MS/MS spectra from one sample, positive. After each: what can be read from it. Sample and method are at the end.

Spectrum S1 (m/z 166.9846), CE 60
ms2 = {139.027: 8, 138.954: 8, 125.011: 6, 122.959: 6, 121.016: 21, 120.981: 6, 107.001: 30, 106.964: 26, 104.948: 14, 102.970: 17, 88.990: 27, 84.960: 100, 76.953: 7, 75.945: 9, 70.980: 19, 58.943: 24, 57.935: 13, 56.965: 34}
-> Likely inorganic or metal-containing ion. Estimated probability 0.80. The spectrum may be mixed. RT 610 s.

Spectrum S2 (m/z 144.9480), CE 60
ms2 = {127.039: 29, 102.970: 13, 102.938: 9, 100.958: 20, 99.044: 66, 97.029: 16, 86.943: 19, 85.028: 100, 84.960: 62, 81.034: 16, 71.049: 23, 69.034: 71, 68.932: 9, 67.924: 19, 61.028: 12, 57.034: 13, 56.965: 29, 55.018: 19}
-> Likely inorganic or metal-containing ion. Estimated probability 0.80. The spectrum may be mixed. RT 609 s.

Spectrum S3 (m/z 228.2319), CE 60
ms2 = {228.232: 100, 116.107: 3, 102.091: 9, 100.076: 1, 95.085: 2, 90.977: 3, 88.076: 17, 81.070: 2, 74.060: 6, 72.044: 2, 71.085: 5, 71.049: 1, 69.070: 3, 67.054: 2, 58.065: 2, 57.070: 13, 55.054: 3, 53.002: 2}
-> [M+H]+ of C14H29NO; probably Tetradecanamide, CCCCCCCCCCCCCC(N)=O or a near isomer. Estimated probability 0.90. RT 609 s.
Peak formulas, by exact mass: 228.232 = C14H30NO+ precursor; 116.107 = C6H14NO+; 102.091 = C5H12NO+; 100.076 = C5H10NO+; 95.085 = C7H11+; 88.076 = C4H10NO+; 81.070 = C6H9+; 74.060 = C3H8NO+; 72.044 = C3H6NO+; 71.085 = C5H11+; 71.049 = C4H7O+; 69.070 = C5H9+; 67.054 = C5H7+; 58.065 = C3H8N+; 57.070 = C4H9+; 55.054 = C4H7+
Candidates for C14H29NO [M+H]+, with the chance of each: Tetradecanamide, CCCCCCCCCCCCCC(N)=O (90%); something else (10%)

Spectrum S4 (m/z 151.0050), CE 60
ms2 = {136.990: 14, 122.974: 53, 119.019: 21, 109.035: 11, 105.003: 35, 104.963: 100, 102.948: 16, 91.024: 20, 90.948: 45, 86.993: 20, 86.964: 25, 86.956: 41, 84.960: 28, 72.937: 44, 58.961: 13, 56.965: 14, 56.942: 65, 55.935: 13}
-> Likely inorganic or metal-containing ion. Estimated probability 0.80. The spectrum may be mixed. RT 609 s.

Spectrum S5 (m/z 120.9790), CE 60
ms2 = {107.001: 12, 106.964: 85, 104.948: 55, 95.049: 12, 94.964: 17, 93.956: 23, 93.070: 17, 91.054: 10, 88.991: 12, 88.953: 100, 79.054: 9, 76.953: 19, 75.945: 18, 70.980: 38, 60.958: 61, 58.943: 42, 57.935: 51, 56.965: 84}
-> Likely inorganic or metal-containing ion. Estimated probability 0.80. RT 610 s.

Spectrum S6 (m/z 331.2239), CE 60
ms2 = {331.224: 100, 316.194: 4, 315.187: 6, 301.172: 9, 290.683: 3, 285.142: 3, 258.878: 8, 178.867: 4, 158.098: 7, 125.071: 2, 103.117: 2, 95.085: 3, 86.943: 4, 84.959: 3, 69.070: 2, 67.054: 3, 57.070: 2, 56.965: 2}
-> The ion is C19H32NaO3+. Another ion of the same compound would help confirm this. RT 610 s.

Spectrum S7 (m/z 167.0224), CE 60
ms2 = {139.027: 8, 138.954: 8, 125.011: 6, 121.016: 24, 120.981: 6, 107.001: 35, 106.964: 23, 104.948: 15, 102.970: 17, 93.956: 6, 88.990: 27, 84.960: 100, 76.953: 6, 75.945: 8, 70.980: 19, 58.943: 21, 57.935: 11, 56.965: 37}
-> Likely inorganic or metal-containing ion. Estimated probability 0.80. The spectrum may be mixed. RT 611 s.

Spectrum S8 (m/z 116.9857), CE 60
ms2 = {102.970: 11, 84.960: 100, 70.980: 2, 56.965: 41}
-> Likely inorganic or metal-containing ion. Estimated probability 0.80. RT 611 s.

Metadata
Acquired on: Thermo Q Exactive Orbitrap
Preparation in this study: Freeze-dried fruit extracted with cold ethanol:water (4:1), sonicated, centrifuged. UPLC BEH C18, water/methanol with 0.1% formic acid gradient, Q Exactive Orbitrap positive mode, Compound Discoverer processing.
Run type: pooled QC
Method: positive mode, data-dependent top5 MS2
Sample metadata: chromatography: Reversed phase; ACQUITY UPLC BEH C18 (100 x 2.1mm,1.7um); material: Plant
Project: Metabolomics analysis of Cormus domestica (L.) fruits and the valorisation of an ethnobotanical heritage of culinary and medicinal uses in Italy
